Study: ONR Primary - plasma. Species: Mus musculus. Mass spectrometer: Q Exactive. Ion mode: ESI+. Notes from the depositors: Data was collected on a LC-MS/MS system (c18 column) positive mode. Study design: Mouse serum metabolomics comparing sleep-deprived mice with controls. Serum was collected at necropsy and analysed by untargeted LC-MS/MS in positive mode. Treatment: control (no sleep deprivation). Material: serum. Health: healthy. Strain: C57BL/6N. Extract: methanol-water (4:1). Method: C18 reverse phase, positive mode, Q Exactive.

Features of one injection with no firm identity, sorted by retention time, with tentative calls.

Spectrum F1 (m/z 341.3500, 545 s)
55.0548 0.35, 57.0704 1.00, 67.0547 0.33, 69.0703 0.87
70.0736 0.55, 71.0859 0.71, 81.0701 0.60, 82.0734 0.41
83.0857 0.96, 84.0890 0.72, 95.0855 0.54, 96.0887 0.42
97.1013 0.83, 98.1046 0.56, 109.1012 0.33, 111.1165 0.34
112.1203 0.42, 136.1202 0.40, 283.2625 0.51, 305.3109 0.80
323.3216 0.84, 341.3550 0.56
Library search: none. No formula scored well. Low-mass fragments fit 111.1165 C8H15+, 109.1012 C8H13+, 97.1013 C7H13+, 95.0855 C7H11+, 83.0857 C6H11+, 81.0701 C6H9+, 71.0859 C5H11+, 69.0703 C5H9+, 67.0547 C5H7+, 57.0704 C4H9+, 55.0548 C4H7+.

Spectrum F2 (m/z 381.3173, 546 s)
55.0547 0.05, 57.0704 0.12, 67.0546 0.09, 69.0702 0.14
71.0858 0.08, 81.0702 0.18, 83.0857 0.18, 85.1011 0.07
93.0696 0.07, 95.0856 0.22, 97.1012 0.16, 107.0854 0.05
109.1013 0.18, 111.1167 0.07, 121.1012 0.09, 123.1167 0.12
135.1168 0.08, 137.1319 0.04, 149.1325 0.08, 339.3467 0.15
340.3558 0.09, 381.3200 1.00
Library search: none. No formula scored well. Low-mass fragments fit 149.1325 C11H17+, 137.1319 C10H17+, 135.1168 C10H15+, 123.1167 C9H15+, 121.1012 C9H13+, 111.1167 C8H15+, 109.1013 C8H13+, 107.0854 C8H11+, 97.1012 C7H13+, 95.0856 C7H11+, 93.0696 C7H9+, 85.1011 C6H13+, 83.0857 C6H11+, 81.0702 C6H9+, 71.0858 C5H11+, 69.0702 C5H9+, 67.0546 C5H7+, 57.0704 C4H9+, 55.0547 C4H7+.

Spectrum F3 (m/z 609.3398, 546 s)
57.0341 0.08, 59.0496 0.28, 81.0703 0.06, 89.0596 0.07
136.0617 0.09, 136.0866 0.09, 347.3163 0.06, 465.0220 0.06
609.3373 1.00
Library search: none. No formula scored well. Low-mass fragments fit 136.0866 C7H10N3+, 136.0617 C5H6N5+, 89.0596 C4H9O2+, 81.0703 C6H9+, 59.0496 C3H7O+, 57.0341 C3H5O+. Often a marker: 136.0617 (protonated adenine), 89.0596 (polyethylene glycol unit); isomers are possible.

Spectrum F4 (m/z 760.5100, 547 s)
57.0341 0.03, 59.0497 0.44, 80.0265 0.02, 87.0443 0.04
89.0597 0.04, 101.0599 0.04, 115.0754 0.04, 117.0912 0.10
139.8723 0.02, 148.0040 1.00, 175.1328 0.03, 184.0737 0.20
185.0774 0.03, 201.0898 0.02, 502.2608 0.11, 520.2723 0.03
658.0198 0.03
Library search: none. No formula scored well. Low-mass fragments fit 117.0912 C6H13O2+, 59.0497 C3H7O+.

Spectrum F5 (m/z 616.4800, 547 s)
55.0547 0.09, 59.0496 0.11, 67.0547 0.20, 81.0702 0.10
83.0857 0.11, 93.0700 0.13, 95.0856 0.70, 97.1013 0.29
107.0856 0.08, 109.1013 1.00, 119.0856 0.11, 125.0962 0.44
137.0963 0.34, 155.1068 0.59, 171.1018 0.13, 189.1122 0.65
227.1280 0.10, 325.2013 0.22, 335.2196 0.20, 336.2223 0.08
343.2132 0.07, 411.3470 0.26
Best ion formula, uncertain: C34H66NO8+.
Peaks: m/z 55.0547 C4H7+; m/z 59.0496 C3H7O+; m/z 67.0547 C5H7+; m/z 81.0702 C6H9+; m/z 83.0857 C6H11+; m/z 93.0700 C7H9+; m/z 95.0856 C7H11+; m/z 97.1013 C7H13+; m/z 107.0856 C8H11+; m/z 109.1013 C8H13+; m/z 119.0856 C9H11+; m/z 125.0962 C8H13O+; m/z 137.0963 C9H13O+; m/z 155.1068 C9H15O2+; m/z 171.1018 C9H15O3+; m/z 189.1122 C9H17O4+; m/z 227.1280 C12H19O4+; m/z 325.2013 C18H29O5+; m/z 343.2132 C18H31O6+; m/z 411.3470 C25H47O4+

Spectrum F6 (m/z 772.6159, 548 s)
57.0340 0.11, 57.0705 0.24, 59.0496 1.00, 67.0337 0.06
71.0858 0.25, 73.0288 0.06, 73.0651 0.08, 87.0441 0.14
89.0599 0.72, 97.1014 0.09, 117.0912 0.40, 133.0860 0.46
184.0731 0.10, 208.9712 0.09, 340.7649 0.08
Likely formula C40H82O12 ([M+NH4]+, ion C40H86NO12+). This scan alone may not settle the call.
Peaks: m/z 57.0340 C3H5O+; m/z 57.0705 C4H9+; m/z 59.0496 C3H7O+; m/z 71.0858 C5H11+; m/z 73.0288 C3H5O2+; m/z 73.0651 C4H9O+; m/z 87.0441 C4H7O2+; m/z 89.0599 C4H9O2+; m/z 97.1014 C7H13+; m/z 117.0912 C6H13O2+; m/z 133.0860 C6H13O3+; m/z 184.0731 C9H12O4+•
Candidates for C40H82O12 [M+NH4]+, with the chance of each: 0.47 CCCCCCCCCCCCCCCCCCOCCOCCOCCOCCOCCOCCOCCOCCOCCOCCOCCO; 0.53 other

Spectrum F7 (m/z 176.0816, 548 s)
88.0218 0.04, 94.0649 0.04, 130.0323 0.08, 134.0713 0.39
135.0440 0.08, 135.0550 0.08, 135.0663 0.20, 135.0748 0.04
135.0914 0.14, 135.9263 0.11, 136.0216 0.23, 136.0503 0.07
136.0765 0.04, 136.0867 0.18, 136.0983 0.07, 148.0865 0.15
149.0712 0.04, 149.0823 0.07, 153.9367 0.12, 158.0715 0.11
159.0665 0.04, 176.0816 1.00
The ion is C9H10N3O+.

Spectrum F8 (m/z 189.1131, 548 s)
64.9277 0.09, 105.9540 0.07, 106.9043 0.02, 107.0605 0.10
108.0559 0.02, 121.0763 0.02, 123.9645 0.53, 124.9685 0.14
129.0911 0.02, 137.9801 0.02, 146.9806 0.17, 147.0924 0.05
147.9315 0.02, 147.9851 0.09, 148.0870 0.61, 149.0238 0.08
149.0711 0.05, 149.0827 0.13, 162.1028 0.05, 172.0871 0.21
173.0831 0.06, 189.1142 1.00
The ion is C10H13N4+. This scan alone may not settle the call.

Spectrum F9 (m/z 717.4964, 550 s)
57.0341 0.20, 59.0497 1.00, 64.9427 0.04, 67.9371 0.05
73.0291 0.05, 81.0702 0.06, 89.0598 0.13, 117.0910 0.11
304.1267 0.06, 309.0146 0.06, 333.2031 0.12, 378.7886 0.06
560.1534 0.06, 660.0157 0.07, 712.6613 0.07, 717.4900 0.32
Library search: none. No formula scored well. Low-mass fragments fit 117.0910 C6H13O2+, 89.0598 C4H9O2+, 81.0702 C6H9+, 73.0291 C3H5O2+, 59.0497 C3H7O+, 57.0341 C3H5O+.

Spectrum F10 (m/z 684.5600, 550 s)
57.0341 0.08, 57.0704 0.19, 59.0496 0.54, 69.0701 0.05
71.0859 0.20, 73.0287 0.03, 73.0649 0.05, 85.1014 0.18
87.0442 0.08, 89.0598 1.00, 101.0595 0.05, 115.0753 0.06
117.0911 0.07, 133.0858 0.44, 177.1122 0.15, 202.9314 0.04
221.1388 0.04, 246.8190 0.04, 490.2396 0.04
Tentatively CCCCCCCCCCCCCCOCC(C)OCC(C)OCC(C)OCC(C)OCCOCCOCCOCCOCCO or a related isomer (C36H74O10, [M+NH4]+).
Peaks: m/z 57.0341 C3H5O+; m/z 57.0704 C4H9+; m/z 59.0496 C3H7O+; m/z 69.0701 C5H9+; m/z 71.0859 C5H11+; m/z 73.0649 C4H9O+; m/z 85.1014 C6H13+; m/z 87.0442 C4H7O2+; m/z 101.0595 C5H9O2+; m/z 115.0753 C6H11O2+; m/z 117.0911 C6H13O2+
Candidates for C36H74O10 [M+NH4]+, with the chance of each: 0.18 CCCCCCCCCCCCCCCCCCOCCOCCOCCOCCOCCOCCOCCOCCOCCO; 0.12 CCCCCCCCCCCCCCOCC(C)OCC(C)OCC(C)OCC(C)OCCOCCOCCOCCOCCO; 0.11 CCCCCCCCCCCCCCCCOCC(C)OCC(C)OCCOCCOCCOCCOCCOCCOCCO; 0.07 CCCCCCCCCCCCCCCOCC(C)OCC(C)OCC(C)OCCOCCOCCOCCOCCOCCO; 0.04 CCCCCCCCCCCCCOCC(C)OCC(C)OCC(C)OCC(C)OCC(C)OCCOCCOCCOCCO; 0.48 other

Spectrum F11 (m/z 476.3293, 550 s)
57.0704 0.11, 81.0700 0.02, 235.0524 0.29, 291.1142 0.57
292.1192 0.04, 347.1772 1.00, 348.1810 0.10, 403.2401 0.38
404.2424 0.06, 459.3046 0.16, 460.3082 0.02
[M+NH4]+ of C28H43O3P; best candidate, uncertain: bis(2,4-ditert-butylphenyl) hydrogen phosphite, CC(C)(C)c1ccc(OP(O)Oc2ccc(C(C)(C)C)cc2C(C)(C)C)c(C(C)(C)C)c1.
Peaks: m/z 57.0704 C4H9+; m/z 235.0524 C12H12O3P+; m/z 291.1142 C16H20O3P+; m/z 347.1772 C20H28O3P+; m/z 403.2401 C24H36O3P+ (loss of C4H11N)
Candidates for C28H43O3P [M+NH4]+, with the chance of each: 0.59 bis(2,4-ditert-butylphenyl) hydrogen phosphite, CC(C)(C)c1ccc(OP(O)Oc2ccc(C(C)(C)C)cc2C(C)(C)C)c(C(C)(C)C)c1; 0.41 other

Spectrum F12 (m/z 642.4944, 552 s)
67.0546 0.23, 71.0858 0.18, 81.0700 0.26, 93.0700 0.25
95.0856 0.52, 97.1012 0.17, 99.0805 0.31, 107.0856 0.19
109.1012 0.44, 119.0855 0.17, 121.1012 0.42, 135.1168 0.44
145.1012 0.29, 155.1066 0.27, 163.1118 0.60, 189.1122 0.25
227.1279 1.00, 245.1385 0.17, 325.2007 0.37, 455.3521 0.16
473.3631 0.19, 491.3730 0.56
Likely formula C36H64O8 ([M+NH4]+, ion C36H68NO8+).
Peaks: m/z 67.0546 C5H7+; m/z 71.0858 C5H11+; m/z 81.0700 C6H9+; m/z 93.0700 C7H9+; m/z 95.0856 C7H11+; m/z 97.1012 C7H13+; m/z 99.0805 C6H11O+; m/z 107.0856 C8H11+; m/z 109.1012 C8H13+; m/z 119.0855 C9H11+; m/z 121.1012 C9H13+; m/z 135.1168 C10H15+; m/z 145.1012 C11H13+; m/z 155.1066 C9H15O2+; m/z 163.1118 C11H15O+; m/z 189.1122 C9H17O4+; m/z 227.1279 C12H19O4+; m/z 245.1385 C12H21O5+; m/z 325.2007 C18H29O5+

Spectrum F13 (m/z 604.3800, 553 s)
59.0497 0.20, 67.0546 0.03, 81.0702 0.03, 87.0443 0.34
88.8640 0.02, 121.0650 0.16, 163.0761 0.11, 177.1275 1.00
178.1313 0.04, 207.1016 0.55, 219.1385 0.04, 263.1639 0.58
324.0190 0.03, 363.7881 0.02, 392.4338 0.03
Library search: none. Formula candidates: C29H54N3O10+ 0.12. Low-mass fragments fit 121.0650 C8H9O+, 87.0443 C4H7O2+, 59.0497 C3H7O+.

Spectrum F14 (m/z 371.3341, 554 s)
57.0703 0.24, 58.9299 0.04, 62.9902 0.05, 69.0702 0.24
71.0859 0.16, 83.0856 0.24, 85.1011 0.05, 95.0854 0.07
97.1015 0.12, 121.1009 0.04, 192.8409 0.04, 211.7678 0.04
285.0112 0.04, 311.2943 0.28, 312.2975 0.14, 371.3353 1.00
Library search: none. No formula scored well. Low-mass fragments fit 121.1009 C9H13+, 97.1015 C7H13+, 95.0854 C7H11+, 85.1011 C6H13+, 83.0856 C6H11+, 71.0859 C5H11+, 69.0702 C5H9+, 57.0703 C4H9+.

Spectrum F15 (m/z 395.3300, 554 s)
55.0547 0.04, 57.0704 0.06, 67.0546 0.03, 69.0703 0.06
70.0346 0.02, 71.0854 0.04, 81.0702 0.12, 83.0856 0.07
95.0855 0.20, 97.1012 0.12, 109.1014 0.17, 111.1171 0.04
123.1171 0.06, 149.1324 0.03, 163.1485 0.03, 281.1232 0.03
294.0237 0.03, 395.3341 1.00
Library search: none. Formula candidates: C28H43O+ 0.90. Assuming C28H43O+: peaks explained: 163.1485 C12H19+, 149.1324 C11H17+, 123.1171 C9H15+, 111.1171 C8H15+, 109.1014 C8H13+, 97.1012 C7H13+, 95.0855 C7H11+, 83.0856 C6H11+, 81.0702 C6H9+, 71.0854 C5H11+, 69.0703 C5H9+, 67.0546 C5H7+, 57.0704 C4H9+, 55.0547 C4H7+.
